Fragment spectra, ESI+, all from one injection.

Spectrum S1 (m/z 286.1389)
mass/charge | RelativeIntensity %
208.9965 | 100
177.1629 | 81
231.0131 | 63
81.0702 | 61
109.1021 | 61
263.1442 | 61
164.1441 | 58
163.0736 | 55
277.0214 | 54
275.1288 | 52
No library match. No formula scored well. Low-mass fragments fit 81.0702 C6H9+. Observed at 5.7 min.

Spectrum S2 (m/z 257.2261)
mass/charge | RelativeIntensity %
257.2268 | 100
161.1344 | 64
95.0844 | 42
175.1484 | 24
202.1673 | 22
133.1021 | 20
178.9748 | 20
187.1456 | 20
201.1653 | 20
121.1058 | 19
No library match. No formula scored well. Low-mass fragments fit 133.1021 C10H13+. Observed at 5.7 min.

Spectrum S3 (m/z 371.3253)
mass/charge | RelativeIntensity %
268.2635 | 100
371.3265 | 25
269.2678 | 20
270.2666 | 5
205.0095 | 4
Tentative composition C21H43N2O3+. This scan alone may not settle the call. Observed at 5.3 min.
Peak assignments: 371.3265 = precursor | 268.2635 = C17H34NO+

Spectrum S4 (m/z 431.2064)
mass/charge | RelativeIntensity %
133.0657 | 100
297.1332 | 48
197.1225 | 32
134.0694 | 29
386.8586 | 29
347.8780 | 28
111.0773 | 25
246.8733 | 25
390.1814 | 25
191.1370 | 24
Tentative composition C24H31O7+. This scan alone may not settle the call. Much of the strong signal is not assigned to this ion. Observed at 5.1 min.

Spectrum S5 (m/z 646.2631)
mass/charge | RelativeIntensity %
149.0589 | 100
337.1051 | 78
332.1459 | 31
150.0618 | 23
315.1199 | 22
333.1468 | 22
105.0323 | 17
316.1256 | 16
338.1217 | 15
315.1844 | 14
[2M+NH4]+ of C18H18O5, probably Diethylene glycol dibenzoate, O=C(OCCOCCOC(=O)c1ccccc1)c1ccccc1. This ion alone may not settle the call. Observed at 5.6 min.
Peak assignments: 338.1217 = C16H20NO7+ | 337.1051 = C20H17O5+ | 333.1468 = C22H21O3+ | 316.1256 = C10H22NO10+ | 315.1199 = C18H19O5+ | 149.0589 = C9H9O2+ | 105.0323 = C7H5O+ benzoyl

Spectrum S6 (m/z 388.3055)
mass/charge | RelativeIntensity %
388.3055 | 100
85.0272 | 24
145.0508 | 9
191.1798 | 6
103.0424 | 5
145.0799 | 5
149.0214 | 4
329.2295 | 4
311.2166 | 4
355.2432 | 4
Tentative composition C21H42NO5+. Observed at 5.1 min.

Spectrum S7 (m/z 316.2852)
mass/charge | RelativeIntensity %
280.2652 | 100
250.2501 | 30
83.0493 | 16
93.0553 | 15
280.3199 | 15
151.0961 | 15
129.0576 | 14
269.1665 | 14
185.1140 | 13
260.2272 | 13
Tentative composition C18H38NO3+. Much of the strong signal is not assigned to this ion. Observed at 5.0 min.

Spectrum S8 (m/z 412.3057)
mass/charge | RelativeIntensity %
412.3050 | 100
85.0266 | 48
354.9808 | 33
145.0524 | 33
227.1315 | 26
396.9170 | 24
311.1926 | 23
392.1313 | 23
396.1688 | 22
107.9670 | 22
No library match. No formula scored well. Observed at 5.5 min.

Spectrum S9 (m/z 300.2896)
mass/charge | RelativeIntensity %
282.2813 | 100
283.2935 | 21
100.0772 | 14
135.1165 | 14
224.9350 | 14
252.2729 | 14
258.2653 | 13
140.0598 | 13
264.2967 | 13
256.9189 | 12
Likely formula C18H37NO2 ([M+H]+, ion C18H38NO2+). Much of the strong signal is not assigned to this ion. Observed at 5.7 min.

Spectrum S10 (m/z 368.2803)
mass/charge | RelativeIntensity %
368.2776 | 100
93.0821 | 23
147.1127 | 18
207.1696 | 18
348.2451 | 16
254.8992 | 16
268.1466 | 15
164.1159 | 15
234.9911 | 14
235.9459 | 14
Tentative composition C21H38NO4+. This scan alone may not settle the call. Much of the strong signal is not assigned to this ion. Observed at 5.2 min.

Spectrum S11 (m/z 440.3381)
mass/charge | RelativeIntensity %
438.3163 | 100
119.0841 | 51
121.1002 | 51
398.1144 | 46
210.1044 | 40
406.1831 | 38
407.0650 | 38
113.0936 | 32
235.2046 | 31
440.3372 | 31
Tentative composition C25H46NO5+. Much of the strong signal is not assigned to this ion. Observed at 5.7 min.

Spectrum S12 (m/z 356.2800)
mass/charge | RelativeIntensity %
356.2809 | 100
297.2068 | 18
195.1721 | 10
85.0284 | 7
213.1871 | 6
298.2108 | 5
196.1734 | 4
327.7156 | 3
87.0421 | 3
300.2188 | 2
Likely formula C20H37NO4 ([M+H]+, ion C20H38NO4+). Observed at 5.2 min.

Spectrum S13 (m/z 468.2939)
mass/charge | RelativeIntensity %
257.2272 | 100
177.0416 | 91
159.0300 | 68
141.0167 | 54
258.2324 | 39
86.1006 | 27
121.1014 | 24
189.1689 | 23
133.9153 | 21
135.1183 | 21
Tentative composition C25H42NO7+. This scan alone may not settle the call. Observed at 5.7 min.
Peak assignments: 257.2272 = C19H29+ | 159.0300 = C6H7O5+ | 141.0167 = C6H5O4+ | 121.1014 = C9H13+

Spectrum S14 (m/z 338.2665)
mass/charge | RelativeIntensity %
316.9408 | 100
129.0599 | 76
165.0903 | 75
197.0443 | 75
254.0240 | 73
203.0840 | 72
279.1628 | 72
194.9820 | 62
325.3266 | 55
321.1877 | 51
The ion is C18H37NNaO3+. This ion alone may not settle the call. Much of the strong signal is not assigned to this ion. Observed at 5.0 min.

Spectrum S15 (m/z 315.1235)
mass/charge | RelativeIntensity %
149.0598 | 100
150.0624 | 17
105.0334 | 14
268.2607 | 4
[M+H]+ of C18H18O5, probably Diethylene glycol dibenzoate, O=C(OCCOCCOC(=O)c1ccccc1)c1ccccc1. This scan alone may not settle the call. Observed at 5.6 min.
Possible structures for C18H18O5 [M+H]+ (probability): Diethylene glycol dibenzoate, O=C(OCCOCCOC(=O)c1ccccc1)c1ccccc1, p=87% | none of these, p=13%
Peak assignments: 149.0598 = C9H9O2+ | 105.0334 = C7H5O+ benzoyl

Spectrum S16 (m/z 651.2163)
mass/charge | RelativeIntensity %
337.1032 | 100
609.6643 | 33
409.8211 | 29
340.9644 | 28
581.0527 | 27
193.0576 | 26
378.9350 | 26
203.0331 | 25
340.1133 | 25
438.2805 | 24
Tentative composition C36H36NaO10+. This scan alone may not settle the call. Much of the strong signal is not assigned to this ion. Observed at 5.6 min.

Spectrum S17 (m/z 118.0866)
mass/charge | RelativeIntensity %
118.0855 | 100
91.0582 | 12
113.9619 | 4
Tentative composition C5H12NO2+. This scan alone may not settle the call. Observed at 5.0 min.

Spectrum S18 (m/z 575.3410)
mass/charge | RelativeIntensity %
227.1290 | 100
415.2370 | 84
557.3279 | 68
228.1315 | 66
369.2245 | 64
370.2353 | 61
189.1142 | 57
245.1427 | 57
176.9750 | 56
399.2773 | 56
The ion is C29H51O11+. This scan alone may not settle the call. Much of the strong signal is not assigned to this ion. Observed at 5.3 min.

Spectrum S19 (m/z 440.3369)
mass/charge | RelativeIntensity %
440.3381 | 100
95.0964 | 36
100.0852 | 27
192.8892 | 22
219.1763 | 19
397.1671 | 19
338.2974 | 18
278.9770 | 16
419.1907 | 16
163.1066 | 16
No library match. No formula scored well. Low-mass fragments fit 163.1066 C6H15N2O3+. Observed at 5.3 min.

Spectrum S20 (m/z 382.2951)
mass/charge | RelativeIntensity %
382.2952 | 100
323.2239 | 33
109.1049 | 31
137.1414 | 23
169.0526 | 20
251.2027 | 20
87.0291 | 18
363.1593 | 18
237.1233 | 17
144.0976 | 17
Tentative composition C22H40NO4+. Observed at 5.5 min.

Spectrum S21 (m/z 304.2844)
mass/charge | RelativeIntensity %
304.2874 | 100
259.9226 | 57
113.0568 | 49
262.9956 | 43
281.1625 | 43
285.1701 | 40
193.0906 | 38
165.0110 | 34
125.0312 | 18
Tentative composition C17H38NO3+. This scan alone may not settle the call. Much of the strong signal is not assigned to this ion. Observed at 5.2 min.

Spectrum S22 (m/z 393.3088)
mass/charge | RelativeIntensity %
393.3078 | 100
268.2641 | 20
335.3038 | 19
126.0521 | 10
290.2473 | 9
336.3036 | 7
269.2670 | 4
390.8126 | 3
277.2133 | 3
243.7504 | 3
[M+Na]+ of C21H42N2O3; a weak lead is Myristamidopropyl betaine, CCCCCCCCCCCCCC(=O)NCCC[N+](C)(C)CC(=O)[O-] or something close to it. Observed at 5.4 min.
Possible structures for C21H42N2O3 [M+Na]+ (probability): Myristamidopropyl betaine, CCCCCCCCCCCCCC(=O)NCCC[N+](C)(C)CC(=O)[O-], p=43% | none of these, p=57%
Peak assignments: 393.3078 = precursor | 277.2133 = C16H30NaO2+ | 268.2641 = C17H34NO+ | 126.0521 = C4H9NNaO2+

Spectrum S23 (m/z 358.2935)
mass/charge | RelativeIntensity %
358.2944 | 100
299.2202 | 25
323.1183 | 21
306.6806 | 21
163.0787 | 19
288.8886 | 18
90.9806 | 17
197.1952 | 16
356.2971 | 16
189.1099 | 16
Tentative composition C20H40NO4+. This scan alone may not settle the call. Much of the strong signal is not assigned to this ion. Observed at 5.3 min.

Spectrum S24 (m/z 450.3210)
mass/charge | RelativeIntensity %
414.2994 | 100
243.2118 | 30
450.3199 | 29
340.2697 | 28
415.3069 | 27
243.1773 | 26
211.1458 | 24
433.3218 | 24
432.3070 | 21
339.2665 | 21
[M+H]+ of C26H43NO5; probably glycodeoxycholic acid, CC(CCC(=O)NCC(=O)O)C1CCC2C3CCC4CC(O)CCC4(C)C3CC(O)C12C or a near isomer. Observed at 5.0 min.

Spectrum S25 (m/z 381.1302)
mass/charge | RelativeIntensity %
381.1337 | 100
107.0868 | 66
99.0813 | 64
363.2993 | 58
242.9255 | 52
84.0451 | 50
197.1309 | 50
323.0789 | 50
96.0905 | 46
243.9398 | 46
Tentative composition C20H22NaO6+. This ion alone may not settle the call. Much of the strong signal is not assigned to this ion. Observed at 5.6 min.

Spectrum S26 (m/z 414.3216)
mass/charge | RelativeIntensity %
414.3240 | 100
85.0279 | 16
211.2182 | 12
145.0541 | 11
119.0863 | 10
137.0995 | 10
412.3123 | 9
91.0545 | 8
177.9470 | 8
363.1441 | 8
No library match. No formula scored well. Low-mass fragments fit 119.0863 C9H11+, 91.0545 C7H7+. Often a marker: 91.0545 (benzyl or tropylium); isomers are possible. Observed at 5.3 min.

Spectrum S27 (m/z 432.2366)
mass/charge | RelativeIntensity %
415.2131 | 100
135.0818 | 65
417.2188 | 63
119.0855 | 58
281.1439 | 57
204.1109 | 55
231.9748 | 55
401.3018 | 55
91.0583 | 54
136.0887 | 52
The ion is C24H34NO6+. This scan alone may not settle the call. Much of the strong signal is not assigned to this ion. Observed at 5.4 min.

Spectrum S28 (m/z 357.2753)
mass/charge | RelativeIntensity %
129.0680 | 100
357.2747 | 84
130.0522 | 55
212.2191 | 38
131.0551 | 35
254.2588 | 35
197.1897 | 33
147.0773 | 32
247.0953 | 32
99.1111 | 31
The ion is C19H37N2O4+. This scan alone may not settle the call. Much of the strong signal is not assigned to this ion. Observed at 5.4 min.

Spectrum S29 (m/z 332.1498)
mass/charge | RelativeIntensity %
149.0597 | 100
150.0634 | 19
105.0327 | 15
[M+NH4]+ of C18H18O5, probably Diethylene glycol dibenzoate, O=C(OCCOCCOC(=O)c1ccccc1)c1ccccc1. This scan alone may not settle the call. Observed at 5.6 min.
Possible structures for C18H18O5 [M+NH4]+ (probability): Diethylene glycol dibenzoate, O=C(OCCOCCOC(=O)c1ccccc1)c1ccccc1, p=73% | none of these, p=27%
Peak assignments: 149.0597 = C9H9O2+ | 105.0327 = C7H5O+ benzoyl

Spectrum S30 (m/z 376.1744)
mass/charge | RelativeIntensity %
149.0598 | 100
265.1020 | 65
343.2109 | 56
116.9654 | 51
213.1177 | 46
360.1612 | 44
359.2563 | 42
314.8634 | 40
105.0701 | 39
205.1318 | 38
Tentative composition C20H26NO6+. This scan alone may not settle the call. Much of the strong signal is not assigned to this ion. Observed at 5.6 min.

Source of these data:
Organism: Homo sapiens
Acquired on: maXis
Clinical group: healthy
Method: C18 positive ESI, maXis Q-TOF
Material: skin swab, Armpit
Treatment: personal products before study
Time: week 0.5
Dataset: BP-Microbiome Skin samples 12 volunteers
